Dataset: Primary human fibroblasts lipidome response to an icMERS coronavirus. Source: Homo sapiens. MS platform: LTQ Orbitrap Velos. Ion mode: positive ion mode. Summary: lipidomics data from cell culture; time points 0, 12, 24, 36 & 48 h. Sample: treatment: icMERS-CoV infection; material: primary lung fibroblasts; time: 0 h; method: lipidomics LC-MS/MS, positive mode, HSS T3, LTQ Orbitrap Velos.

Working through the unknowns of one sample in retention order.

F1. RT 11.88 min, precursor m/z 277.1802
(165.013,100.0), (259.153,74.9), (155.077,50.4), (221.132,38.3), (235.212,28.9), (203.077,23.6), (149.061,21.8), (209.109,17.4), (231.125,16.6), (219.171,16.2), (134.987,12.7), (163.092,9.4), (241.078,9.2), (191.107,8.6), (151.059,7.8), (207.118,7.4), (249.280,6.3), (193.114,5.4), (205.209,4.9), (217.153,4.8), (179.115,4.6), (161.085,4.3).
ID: Composition C17H25O3+; not identified further. A better scan would help confirm this. Some main peaks are unassigned, so the spectrum may be mixed.

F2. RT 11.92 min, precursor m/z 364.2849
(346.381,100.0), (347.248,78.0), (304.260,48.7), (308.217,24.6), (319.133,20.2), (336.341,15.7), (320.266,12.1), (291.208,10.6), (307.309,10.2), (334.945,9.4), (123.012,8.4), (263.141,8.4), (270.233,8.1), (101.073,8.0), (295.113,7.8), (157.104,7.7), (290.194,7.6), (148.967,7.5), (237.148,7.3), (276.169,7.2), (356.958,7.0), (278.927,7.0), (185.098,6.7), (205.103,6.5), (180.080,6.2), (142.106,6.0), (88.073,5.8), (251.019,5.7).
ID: Best ion formula, uncertain: C22H38NO3+. Some main peaks are unassigned, so the spectrum may be mixed.

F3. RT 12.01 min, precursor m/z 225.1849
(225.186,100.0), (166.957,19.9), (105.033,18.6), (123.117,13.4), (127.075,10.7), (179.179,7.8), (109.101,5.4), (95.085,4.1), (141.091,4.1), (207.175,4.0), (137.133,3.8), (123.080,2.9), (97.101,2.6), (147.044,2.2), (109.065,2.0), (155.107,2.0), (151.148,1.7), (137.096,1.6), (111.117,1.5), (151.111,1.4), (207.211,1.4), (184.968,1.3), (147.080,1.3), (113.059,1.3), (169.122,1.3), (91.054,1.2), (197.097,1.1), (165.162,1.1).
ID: C14H25O2+; most likely C14H24O2 as [M+H]+. No structure assigned.
Annotated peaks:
- 91.054 = C7H7+
- 95.085 = C7H11+
- 97.101 = C7H13+
- 109.065 = C7H9O+
- 109.101 = C8H13+
- 111.117 = C8H15+
- 113.059 = C6H9O2+
- 123.080 = C8H11O+
- 123.117 = C9H15+
- 127.075 = C7H11O2+ loss of C7H14
- 137.096 = C9H13O+ loss of C5H12O
- 137.133 = C10H17+ loss of C4H8O2
- 141.091 = C8H13O2+ loss of C6H12
- 151.111 = C10H15O+ loss of C4H10O
- 151.148 = C11H19+ loss of C3H6O2
- 155.107 = C9H15O2+ loss of C5H10
- 169.122 = C10H17O2+ loss of C4H8
- 179.179 = C13H23+ loss of CH2O2
- 207.175 = C14H23O+ loss of H2O
- 225.186 = C14H25O2+ precursor

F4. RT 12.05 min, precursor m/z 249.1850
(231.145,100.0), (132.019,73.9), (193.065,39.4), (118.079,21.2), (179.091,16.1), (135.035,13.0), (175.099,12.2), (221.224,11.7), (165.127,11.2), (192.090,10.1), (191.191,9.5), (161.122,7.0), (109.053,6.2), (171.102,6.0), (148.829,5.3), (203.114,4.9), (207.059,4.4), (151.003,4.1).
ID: Composition C16H25O2+; not identified further. A better scan would help confirm this. Some main peaks are unassigned, so the spectrum may be mixed.

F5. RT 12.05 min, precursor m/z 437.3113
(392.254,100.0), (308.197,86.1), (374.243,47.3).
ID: Best ion formula, uncertain: C23H41N4O4+.
Annotated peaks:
- 308.197 = C16H26N3O3+
- 374.243 = C21H32N3O3+ loss of C2H9NO
- 392.254 = C21H34N3O4+ loss of C2H7N

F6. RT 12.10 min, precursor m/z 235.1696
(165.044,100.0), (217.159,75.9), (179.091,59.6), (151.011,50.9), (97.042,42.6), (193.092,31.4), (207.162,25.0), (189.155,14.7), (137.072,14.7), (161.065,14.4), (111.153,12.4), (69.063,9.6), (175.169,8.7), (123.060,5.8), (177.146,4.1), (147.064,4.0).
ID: Composition C15H23O2+; not identified further. A better scan would help confirm this. Some main peaks are unassigned, so the spectrum may be mixed.

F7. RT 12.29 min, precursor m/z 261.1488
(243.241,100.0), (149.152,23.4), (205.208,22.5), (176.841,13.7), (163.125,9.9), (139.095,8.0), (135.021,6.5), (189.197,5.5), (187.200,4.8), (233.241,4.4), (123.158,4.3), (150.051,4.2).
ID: Composition C16H21O3+; not identified further. A better scan would help confirm this. Some main peaks are unassigned, so the spectrum may be mixed.

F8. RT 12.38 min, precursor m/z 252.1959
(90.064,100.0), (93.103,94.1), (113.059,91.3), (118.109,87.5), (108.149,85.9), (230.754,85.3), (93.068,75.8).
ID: Best ion formula, uncertain: C15H26NO2+.

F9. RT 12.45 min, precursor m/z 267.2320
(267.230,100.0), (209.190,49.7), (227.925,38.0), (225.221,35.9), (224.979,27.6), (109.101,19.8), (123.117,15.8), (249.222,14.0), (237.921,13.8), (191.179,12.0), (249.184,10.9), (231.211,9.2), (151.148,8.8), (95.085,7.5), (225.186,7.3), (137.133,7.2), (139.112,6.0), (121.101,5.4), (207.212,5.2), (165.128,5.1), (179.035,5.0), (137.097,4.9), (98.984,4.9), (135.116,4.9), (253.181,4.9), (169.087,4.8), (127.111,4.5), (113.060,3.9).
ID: C17H31O2+; most likely C17H30O2 as [M+H]+. No structure assigned.
Annotated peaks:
- 95.085 = C7H11+
- 109.101 = C8H13+
- 113.060 = C6H9O2+
- 121.101 = C9H13+
- 123.117 = C9H15+
- 127.111 = C8H15O+
- 135.116 = C10H15+
- 137.097 = C9H13O+
- 137.133 = C10H17+
- 139.112 = C9H15O+
- 151.148 = C11H19+
- 165.128 = C11H17O+
- 191.179 = C14H23+ loss of C3H8O2
- 209.190 = C14H25O+ loss of C3H6O
- 225.186 = C14H25O2+ loss of C3H6
- 225.221 = C15H29O+ loss of C2H2O
- 231.211 = C17H27+ loss of 2 H2O
- 249.222 = C17H29O+ loss of H2O
- 267.230 = C17H31O2+ precursor

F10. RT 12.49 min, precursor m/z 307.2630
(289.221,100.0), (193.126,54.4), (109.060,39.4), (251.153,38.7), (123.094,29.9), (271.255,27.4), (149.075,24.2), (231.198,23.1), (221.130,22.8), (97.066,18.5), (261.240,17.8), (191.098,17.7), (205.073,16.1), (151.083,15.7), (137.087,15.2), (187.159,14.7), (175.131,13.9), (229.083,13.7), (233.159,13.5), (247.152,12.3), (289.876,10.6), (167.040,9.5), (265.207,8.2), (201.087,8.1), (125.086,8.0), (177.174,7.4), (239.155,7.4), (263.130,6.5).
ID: Composition C20H35O2+; not identified further. A better scan would help confirm this. Some main peaks are unassigned, so the spectrum may be mixed.

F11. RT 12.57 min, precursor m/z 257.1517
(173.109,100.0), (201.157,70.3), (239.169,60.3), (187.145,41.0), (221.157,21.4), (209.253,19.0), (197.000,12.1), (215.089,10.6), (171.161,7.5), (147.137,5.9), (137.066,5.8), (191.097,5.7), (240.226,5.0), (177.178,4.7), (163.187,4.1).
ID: Best ion formula, uncertain: C15H22NaO2+. Another ion of the same compound would help confirm this. Some main peaks are unassigned, so the spectrum may be mixed.

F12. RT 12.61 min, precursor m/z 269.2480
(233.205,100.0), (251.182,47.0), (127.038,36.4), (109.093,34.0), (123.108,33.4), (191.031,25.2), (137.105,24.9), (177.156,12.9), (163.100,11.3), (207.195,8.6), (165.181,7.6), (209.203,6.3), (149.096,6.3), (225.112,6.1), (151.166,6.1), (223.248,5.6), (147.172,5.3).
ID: Composition C17H33O2+; not identified further. A better scan would help confirm this. Some main peaks are unassigned, so the spectrum may be mixed.

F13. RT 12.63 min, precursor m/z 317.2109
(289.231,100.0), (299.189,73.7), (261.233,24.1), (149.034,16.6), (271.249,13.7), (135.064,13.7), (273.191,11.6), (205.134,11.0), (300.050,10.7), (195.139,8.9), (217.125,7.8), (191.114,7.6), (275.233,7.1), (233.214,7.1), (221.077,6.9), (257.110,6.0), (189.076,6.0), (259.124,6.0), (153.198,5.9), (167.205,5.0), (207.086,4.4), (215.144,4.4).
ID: Composition C20H29O3+; not identified further. A better scan would help confirm this. Some main peaks are unassigned, so the spectrum may be mixed.

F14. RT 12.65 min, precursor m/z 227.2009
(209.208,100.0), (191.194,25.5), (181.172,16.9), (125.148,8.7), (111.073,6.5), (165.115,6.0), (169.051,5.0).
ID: Composition C14H27O2+; not identified further. A better scan would help confirm this. Some main peaks are unassigned, so the spectrum may be mixed.

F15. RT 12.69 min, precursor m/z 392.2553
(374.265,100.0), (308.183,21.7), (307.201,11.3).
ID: Best ion formula, uncertain: C21H34N3O4+. A better scan would help confirm this. Some main peaks are unassigned, so the spectrum may be mixed.

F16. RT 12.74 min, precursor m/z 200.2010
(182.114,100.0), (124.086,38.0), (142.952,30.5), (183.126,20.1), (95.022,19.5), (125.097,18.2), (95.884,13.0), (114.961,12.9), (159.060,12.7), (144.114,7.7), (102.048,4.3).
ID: Best ion formula, uncertain: C12H26NO+. Some main peaks are unassigned, so the spectrum may be mixed.

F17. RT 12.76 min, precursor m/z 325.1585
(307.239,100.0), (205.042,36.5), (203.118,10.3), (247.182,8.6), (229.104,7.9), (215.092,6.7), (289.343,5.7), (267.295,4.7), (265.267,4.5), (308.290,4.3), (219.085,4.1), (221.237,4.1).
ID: Composition C24H21O+; not identified further. A better scan would help confirm this. Some main peaks are unassigned, so the spectrum may be mixed.

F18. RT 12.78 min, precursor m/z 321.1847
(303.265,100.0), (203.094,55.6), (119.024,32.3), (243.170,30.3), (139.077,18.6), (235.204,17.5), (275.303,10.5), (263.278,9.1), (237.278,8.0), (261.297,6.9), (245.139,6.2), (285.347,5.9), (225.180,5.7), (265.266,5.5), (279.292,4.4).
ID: Composition C22H25O2+; not identified further. A better scan would help confirm this. Some main peaks are unassigned, so the spectrum may be mixed.

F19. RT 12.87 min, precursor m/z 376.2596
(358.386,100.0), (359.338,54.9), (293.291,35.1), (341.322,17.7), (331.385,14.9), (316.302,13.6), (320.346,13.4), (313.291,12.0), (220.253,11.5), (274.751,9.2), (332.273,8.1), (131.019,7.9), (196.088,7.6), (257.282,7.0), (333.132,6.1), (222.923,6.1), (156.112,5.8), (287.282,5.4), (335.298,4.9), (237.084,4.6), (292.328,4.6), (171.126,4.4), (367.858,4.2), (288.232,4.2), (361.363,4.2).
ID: Best ion formula, uncertain: C21H34N3O3+. A better scan would help confirm this. Some main peaks are unassigned, so the spectrum may be mixed.
